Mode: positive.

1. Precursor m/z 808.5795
[95.0853, 6] <C7H11+>
[97.1009, 3]
[109.1010, 4] <C8H13+>
[121.1011, 4] <C9H13+>
[135.1169, 4]
[146.9818, 100] <C2H5NaO4P+>
[184.0734, 31]
[265.2526, 7] <C18H33O+>
[467.2535, 9] <C23H41NaO6P+>
[603.5345, 28]
[604.5382, 3]
[625.5165, 23]
Best ion formula, uncertain: C44H84NNaO8P+. Likely class: Glycerophospholipids. A better scan would help confirm this. Retention 55.8 min.

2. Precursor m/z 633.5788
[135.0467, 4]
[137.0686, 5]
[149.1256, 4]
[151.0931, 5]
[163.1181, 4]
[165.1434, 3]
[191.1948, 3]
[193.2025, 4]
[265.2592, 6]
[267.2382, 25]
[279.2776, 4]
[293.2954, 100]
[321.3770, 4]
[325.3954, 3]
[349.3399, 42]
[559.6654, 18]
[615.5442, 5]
Best ion formula, uncertain: C41H77O4+. A better scan would help confirm this. Some main peaks are unassigned, so the spectrum may be mixed. Retention 55.4 min.

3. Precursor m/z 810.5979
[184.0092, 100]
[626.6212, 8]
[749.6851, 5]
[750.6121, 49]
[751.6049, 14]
Best ion formula, uncertain: C46H85NO8P+. A better scan would help confirm this. Retention 56.2 min.

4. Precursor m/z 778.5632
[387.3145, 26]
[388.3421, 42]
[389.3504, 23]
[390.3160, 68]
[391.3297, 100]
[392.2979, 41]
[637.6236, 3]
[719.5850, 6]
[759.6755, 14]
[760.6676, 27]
Best ion formula, uncertain: C45H79NO7P+. The selected precursor is its M+2 isotope peak. Retention 56.0 min.

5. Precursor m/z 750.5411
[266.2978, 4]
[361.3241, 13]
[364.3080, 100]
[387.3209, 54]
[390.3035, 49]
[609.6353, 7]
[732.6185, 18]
Best ion formula, uncertain: C43H77NO7P+. A better scan would help confirm this. Retention 55.6 min.

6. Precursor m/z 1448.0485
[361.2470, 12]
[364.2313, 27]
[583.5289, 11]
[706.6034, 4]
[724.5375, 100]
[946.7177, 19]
The ion is C82H149N2O14P2+. Another ion of the same compound would help confirm this. Some main peaks are unassigned, so the spectrum may be mixed. Retention 55.3 min.

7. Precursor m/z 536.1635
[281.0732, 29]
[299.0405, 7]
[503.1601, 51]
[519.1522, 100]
Likely siloxane background ion. A better scan would help confirm this. Retention 55.5 min.

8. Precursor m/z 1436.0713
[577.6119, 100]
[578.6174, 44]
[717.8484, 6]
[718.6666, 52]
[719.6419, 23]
Best ion formula, uncertain: C78H153N2O16P2+. Another ion of the same compound would help confirm this. Some main peaks are unassigned, so the spectrum may be mixed. Retention 56.1 min.

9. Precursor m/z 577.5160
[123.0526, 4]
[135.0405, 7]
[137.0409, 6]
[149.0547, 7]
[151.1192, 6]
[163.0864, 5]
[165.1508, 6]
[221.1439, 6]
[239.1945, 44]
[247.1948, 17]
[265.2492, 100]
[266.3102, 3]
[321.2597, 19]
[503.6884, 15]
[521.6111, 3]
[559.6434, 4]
Best ion formula, uncertain: C37H69O4+. A better scan would help confirm this. Some main peaks are unassigned, so the spectrum may be mixed. Retention 55.9 min.

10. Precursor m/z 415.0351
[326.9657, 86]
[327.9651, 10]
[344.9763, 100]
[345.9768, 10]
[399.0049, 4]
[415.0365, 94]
Likely inorganic or metal-containing ion. Retention 55.6 min.

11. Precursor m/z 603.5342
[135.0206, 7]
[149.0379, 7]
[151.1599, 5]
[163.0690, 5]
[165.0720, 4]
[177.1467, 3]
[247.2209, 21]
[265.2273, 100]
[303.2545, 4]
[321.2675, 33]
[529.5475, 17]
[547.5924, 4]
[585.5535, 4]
The ion is C39H71O4+. A better scan would help confirm this. Some main peaks are unassigned, so the spectrum may be mixed. Retention 56.2 min.

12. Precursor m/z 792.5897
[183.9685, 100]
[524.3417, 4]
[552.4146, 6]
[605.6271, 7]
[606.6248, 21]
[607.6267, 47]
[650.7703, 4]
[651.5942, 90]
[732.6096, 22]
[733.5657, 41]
Best ion formula, uncertain: C46H83NO7P+. A better scan would help confirm this. Retention 55.9 min.

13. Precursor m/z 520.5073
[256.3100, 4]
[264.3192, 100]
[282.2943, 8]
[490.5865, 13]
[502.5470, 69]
The ion is C34H66NO2+. A better scan would help confirm this. Some main peaks are unassigned, so the spectrum may be mixed. Retention 55.8 min.

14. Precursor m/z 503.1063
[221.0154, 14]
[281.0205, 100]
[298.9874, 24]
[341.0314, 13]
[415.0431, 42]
Likely siloxane background ion. A better scan would help confirm this. Retention 55.6 min.

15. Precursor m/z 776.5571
[387.4271, 49]
[390.3112, 100] <C21H45NO3P+>
[635.6185, 9]
[758.6144, 13]
Tentatively the lipid PE 40:5 (C45H80NO8P, [M+H-H2O]+). A better scan would help confirm this. Retention 55.9 min.

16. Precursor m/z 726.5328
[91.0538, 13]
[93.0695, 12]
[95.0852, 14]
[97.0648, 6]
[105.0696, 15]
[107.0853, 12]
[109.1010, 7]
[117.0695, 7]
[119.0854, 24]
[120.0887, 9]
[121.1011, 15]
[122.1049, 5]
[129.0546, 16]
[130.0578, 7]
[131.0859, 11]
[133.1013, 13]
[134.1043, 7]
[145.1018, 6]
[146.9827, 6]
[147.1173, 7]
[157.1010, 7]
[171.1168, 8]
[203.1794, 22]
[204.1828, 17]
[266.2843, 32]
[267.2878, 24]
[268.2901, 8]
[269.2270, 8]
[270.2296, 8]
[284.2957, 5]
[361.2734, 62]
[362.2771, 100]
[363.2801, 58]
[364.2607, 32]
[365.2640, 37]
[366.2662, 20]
Best ion formula, uncertain: C41H75NO7P+. The selected precursor is its M+2 isotope peak. Retention 55.2 min.

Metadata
Sample origin: Homo sapiens
Instrument: LTQ Orbitrap Velos
Study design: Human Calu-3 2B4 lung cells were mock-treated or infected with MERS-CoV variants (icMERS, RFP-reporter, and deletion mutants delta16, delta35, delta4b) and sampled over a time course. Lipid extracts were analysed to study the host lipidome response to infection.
Treatment: mock infection
Material: Calu-3 2B4 cells
Method: lipidomics, positive mode
Time: 0 hours
Project: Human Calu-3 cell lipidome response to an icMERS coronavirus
